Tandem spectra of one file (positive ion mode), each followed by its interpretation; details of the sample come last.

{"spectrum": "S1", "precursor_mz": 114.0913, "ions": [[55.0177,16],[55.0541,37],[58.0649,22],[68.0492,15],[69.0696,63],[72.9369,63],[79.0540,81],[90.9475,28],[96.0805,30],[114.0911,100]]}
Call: C6H12NO+; most likely C6H11NO as [M+H]+. No structure assigned. RT 10.4 min.
Structure candidates, most likely first: Caprolactam, OC1=NCCCCC1 as [M+H]+, p=0.12; Aminocaproic acid, NCCCCCC(=O)O as [M+H-H2O]+, p=0.04; Leucine, CC(C)CC(N)C(=O)O as [M+H-H2O]+, p=0.04; 3-iminohexan-2-one, CCCC(=N)C(C)=O as [M+H]+, p=0.03; none of these, p=0.77
Peak formulas, by exact mass: 55.0177: C3H3O+ loss of C3H9N; 55.0541: C4H7+ loss of C2H5NO; 58.0649: C3H8N+ loss of C3H4O; 68.0492: C4H6N+ loss of C2H6O; 69.0696: C5H9+ loss of CH3NO; 79.0540: C6H7+ loss of H2O + NH3; 96.0805: C6H10N+ loss of H2O; 114.0911: precursor

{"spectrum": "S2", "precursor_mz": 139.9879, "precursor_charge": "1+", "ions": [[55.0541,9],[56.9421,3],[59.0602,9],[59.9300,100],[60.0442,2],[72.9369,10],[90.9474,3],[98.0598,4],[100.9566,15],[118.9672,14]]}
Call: Reads as inorganic or metal-containing ion. RT 10.4 min.

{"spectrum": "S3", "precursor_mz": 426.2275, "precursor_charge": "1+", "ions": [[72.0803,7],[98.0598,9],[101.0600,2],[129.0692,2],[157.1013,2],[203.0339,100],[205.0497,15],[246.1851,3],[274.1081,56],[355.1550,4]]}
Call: Fragments with one fitting formula: 98.0598 C5H8NO+, 72.0803 C4H10N+. No formula scored well. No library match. RT 10.5 min.

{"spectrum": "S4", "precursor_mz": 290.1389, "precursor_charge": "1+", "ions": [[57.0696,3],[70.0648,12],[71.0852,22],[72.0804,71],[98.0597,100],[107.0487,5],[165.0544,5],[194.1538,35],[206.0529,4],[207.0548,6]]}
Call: C16H20NO4+; most likely C16H19NO4 as [M+H]+. No structure assigned. RT 10.4 min.
Peak formulas, by exact mass: 70.0648: C4H8N+; 71.0852: C5H11+; 72.0804: C4H10N+; 98.0597: C5H8NO+; 107.0487: C7H7O+; 165.0544: C9H9O3+

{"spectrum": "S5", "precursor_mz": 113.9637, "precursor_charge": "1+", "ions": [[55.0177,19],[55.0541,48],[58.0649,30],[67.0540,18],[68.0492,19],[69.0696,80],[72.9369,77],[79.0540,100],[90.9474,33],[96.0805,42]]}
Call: No formula scored well. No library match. RT 10.4 min.

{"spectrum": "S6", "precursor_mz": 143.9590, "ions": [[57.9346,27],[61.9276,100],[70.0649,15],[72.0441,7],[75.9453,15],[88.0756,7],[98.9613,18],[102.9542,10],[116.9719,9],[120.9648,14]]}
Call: Reads as inorganic or metal-containing ion. RT 10.4 min.

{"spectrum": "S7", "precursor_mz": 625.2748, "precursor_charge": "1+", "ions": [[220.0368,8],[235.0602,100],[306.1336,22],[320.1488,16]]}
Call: Tentative formulas, best first: C33H41N2O10+ (100% of fragment height). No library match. RT 10.4 min.

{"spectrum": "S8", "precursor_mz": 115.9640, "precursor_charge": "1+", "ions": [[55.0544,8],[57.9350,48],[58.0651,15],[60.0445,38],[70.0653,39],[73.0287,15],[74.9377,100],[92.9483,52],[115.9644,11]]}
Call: Reads as nickel adduct ion (NiC2H4NO+). RT 10.5 min.

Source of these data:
Sample origin: Piper
MS platform: Orbitrap ID-X
Study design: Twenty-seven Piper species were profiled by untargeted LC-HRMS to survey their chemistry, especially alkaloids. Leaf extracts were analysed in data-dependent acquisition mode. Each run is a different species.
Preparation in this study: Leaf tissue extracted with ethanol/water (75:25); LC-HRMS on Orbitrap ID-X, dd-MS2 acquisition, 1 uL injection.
Material: leaf
Extract: ethanol/water 75:25
Method: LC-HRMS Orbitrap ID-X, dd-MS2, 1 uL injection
Dataset: Piper Plants LC-HRMS Screening
